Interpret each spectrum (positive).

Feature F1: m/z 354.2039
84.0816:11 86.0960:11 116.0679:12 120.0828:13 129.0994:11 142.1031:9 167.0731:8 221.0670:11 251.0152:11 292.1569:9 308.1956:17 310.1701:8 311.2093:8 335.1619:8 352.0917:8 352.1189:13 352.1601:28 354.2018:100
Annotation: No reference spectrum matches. No confident formula. Fragments with one fitting formula: 86.0960 C5H12N+. Observed at 2.0 min.

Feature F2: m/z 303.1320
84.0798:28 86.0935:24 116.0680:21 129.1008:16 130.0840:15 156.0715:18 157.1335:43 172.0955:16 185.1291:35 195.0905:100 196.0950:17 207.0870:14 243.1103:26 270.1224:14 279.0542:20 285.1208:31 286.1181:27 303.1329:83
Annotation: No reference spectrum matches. No confident formula. Mass differences fit H2O to 285.1208, C2H4O2 to 243.1103. Fragments with one fitting formula: 157.1335 C8H17N2O+, 84.0798 C5H10N+. Observed at 2.2 min.

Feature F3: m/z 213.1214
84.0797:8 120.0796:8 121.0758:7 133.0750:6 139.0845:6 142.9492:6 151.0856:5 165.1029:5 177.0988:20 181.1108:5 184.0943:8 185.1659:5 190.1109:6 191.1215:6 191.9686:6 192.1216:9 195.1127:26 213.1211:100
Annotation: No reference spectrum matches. No confident formula. Mass differences fit 2 H2O to 177.0988, C5H7NO3 to 84.0797. Fragments with one fitting formula: 120.0796 C8H10N+, 84.0797 C5H10N+. Observed at 1.7 min.

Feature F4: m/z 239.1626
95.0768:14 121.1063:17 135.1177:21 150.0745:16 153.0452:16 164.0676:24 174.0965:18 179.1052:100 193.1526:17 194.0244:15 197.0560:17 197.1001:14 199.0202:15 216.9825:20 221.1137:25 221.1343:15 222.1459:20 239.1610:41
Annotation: Tentative composition C14H23O3+. Much of the strong signal is not assigned to this ion. Observed at 2.9 min.

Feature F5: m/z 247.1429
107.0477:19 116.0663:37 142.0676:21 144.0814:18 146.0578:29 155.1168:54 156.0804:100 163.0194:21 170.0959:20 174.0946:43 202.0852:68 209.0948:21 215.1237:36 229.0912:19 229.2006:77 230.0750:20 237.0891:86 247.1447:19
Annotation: Tentative composition C14H19N2O2+. Much of the strong signal is not assigned to this ion. Observed at 2.0 min.

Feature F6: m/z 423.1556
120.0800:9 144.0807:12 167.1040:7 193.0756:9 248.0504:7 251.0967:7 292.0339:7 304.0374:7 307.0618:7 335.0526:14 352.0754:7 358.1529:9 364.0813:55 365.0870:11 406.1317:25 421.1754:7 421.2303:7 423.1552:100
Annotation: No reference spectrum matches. No confident formula. Mass differences fit C3H9N to 364.0813. Fragments with one fitting formula: 144.0807 C10H10N+, 120.0800 C8H10N+. Observed at 3.1 min.

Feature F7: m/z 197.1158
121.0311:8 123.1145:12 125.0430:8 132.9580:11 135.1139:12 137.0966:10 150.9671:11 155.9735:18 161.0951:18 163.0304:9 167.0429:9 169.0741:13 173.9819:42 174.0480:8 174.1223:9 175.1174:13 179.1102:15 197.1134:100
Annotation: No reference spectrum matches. No confident formula. Mass differences fit 2 H2O to 161.0951, C2H2O3 to 123.1145. Observed at 3.0 min.

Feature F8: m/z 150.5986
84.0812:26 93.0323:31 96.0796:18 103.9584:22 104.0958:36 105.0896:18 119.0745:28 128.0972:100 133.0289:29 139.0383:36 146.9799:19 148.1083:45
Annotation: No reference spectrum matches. No confident formula. Observed at 1.7 min.

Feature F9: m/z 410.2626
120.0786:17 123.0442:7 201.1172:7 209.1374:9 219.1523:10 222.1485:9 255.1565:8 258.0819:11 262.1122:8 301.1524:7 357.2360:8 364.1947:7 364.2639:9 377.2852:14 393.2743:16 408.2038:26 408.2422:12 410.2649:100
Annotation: Tentative composition C21H36N3O5+. This ion alone may not settle the call. Observed at 3.3 min.

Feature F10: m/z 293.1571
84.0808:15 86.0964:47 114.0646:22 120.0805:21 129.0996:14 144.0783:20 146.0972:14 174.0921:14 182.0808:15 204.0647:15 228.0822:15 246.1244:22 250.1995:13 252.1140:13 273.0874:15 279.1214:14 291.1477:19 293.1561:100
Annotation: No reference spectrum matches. No confident formula. Fragments with one fitting formula: 120.0805 C8H10N+, 114.0646 C4H8N3O+, 86.0964 C5H12N+, 84.0808 C5H10N+. Observed at 1.9 min.

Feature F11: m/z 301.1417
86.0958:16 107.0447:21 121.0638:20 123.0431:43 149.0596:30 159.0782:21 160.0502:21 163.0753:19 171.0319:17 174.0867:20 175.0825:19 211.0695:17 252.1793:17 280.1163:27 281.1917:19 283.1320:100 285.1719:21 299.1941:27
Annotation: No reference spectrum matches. No confident formula. Mass differences fit H2O to 283.1320. Fragments with one fitting formula: 86.0958 C5H12N+. Observed at 3.0 min.

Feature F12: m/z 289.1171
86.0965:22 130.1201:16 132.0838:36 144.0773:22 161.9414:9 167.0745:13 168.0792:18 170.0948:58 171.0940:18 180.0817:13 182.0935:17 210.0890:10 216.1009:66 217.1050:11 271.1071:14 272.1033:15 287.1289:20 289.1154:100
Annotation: Likely formula C15H16N2O4 ([M+H]+, ion C15H17N2O4+). (p = 0.87). Observed at 2.4 min.
Peak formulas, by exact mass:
  86.0965 C5H12N+
  168.0792 C12H10N+
  170.0948 C12H12N+
  182.0935 C10H14O3+•
  210.0890 C14H12NO+ loss of CH5NO3
  216.1009 C13H14NO2+ loss of C2H3NO2
  271.1071 C15H15N2O3+ loss of H2O
  289.1154 C15H17N2O4+ (precursor)
Ranked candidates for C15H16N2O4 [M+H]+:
  O=C(O)CCC1(C(=O)O)NCCc2c1[nH]c1ccccc21 0.14
  O=C(O)CCC1NC(C(=O)O)Cc2c1[nH]c1ccccc21 0.07
  Cc1ccc2c3c(n(CC(=O)O)c2c1)CCN(C(=O)O)C3 0.05
  Cc1ccc2c(c1)c1c(n2CC(=O)O)CCN(C(=O)O)C1 0.05
  none of these 0.69

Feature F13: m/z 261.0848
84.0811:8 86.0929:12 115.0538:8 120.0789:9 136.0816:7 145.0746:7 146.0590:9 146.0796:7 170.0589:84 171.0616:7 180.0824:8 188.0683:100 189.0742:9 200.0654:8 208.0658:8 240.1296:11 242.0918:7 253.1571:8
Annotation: Tentative composition C13H13N2O4+. This scan alone may not settle the call. (p = 0.77). Observed at 2.1 min.
Peak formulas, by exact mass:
  115.0538 C9H7+
  120.0789 C8H10N+
  145.0746 C9H9N2+
  146.0590 C9H8NO+
  170.0589 C11H8NO+ loss of C2H5NO3
  188.0683 C11H10NO2+ loss of C2H3NO2
Ranked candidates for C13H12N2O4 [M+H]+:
  O=C(O)C1Cc2c([nH]c3ccccc23)C(C(=O)O)N1 0.10
  none of these 0.90

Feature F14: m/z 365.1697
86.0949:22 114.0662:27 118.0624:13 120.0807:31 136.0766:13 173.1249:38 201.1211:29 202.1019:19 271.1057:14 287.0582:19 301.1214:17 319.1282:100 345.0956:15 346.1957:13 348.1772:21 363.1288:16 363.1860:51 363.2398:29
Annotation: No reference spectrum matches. No confident formula. Mass differences fit C2H6O to 319.1282. Fragments with one fitting formula: 120.0807 C8H10N+, 86.0949 C5H12N+. Observed at 3.0 min.

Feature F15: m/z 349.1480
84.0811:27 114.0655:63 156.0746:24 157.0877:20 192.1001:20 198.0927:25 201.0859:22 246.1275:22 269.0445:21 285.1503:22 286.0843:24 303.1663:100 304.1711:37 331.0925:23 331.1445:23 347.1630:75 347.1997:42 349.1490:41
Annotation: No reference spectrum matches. No confident formula. Fragments with one fitting formula: 84.0811 C5H10N+. Observed at 2.0 min.

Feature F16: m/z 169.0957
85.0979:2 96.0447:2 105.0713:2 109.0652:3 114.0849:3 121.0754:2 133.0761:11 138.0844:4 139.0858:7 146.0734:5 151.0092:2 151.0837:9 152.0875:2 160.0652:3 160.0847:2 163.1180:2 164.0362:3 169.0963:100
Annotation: Tentative composition C8H13N2O2+. Observed at 1.6 min.

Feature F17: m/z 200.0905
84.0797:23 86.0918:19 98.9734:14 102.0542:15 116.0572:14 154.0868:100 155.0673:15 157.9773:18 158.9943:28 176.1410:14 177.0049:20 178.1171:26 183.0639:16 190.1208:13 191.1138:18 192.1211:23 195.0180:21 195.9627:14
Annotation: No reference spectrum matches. No confident formula. Mass differences fit NH3 to 183.0639. Fragments with one fitting formula: 102.0542 C4H8NO2+, 84.0797 C5H10N+. Observed at 1.9 min.

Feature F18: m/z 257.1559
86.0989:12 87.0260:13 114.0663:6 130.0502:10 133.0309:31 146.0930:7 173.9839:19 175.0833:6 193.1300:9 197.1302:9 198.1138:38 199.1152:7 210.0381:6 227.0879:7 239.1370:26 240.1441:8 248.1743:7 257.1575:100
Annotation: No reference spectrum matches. No confident formula. Observed at 1.7 min.

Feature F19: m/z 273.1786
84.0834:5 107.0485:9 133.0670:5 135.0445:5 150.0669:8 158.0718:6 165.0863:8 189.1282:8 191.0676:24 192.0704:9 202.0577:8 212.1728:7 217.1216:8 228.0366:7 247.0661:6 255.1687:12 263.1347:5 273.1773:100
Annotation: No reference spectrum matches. No confident formula. Mass differences fit H2O to 255.1687. Observed at 2.4 min.

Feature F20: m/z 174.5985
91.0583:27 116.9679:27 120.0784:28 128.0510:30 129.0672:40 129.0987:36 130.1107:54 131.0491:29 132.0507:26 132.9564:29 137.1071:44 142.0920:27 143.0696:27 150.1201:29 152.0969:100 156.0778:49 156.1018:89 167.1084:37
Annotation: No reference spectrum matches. No confident formula. Observed at 2.1 min.

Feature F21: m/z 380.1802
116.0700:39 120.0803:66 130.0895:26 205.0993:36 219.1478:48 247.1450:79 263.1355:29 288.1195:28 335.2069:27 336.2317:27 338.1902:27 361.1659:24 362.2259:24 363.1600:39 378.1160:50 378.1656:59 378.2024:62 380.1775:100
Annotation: Tentative composition C18H26N3O6+. Observed at 2.0 min.

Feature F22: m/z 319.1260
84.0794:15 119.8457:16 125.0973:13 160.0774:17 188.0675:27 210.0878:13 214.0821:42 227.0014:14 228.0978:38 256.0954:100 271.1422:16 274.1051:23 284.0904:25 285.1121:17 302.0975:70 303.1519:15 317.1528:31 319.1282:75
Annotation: Tentative composition C16H19N2O5+. This scan alone may not settle the call. Observed at 3.6 min.

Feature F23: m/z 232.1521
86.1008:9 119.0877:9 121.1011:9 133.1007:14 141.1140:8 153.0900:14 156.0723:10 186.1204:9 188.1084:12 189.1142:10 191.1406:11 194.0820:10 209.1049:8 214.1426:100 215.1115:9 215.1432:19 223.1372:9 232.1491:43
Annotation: Tentative composition C11H22NO4+. (p = 0.57). Observed at 2.6 min.
Peak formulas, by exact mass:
  121.1011 C9H13+
  133.1007 C10H13+ loss of CH9NO4
  153.0900 C9H13O2+ loss of C2H9NO2
  214.1426 C11H20NO3+ loss of H2O

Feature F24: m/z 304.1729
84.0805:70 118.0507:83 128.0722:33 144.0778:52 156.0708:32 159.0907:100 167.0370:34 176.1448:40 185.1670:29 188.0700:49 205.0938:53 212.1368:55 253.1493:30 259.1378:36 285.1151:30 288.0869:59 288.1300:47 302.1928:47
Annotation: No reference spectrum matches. No confident formula. Fragments with one fitting formula: 84.0805 C5H10N+. Observed at 2.4 min.

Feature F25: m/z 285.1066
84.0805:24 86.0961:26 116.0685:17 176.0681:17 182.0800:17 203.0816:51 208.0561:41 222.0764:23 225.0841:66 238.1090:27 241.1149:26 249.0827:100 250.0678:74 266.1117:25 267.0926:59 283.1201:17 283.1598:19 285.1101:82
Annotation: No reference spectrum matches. No confident formula. Mass differences fit H2O + NH3 to 250.0678, CO2 to 241.1149, C2H4O2 to 225.0841. Fragments with one fitting formula: 86.0961 C5H12N+, 84.0805 C5H10N+. Observed at 1.8 min.

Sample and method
Sample origin: Mus musculus
Acquired on: maXis
Genotype: wild type
Extract: ethanol-water (9:1)
Treatment: normal chow diet
Material: feces
Time: 6 months
Antibiotics: none
Strain: C57Bl/6
Method: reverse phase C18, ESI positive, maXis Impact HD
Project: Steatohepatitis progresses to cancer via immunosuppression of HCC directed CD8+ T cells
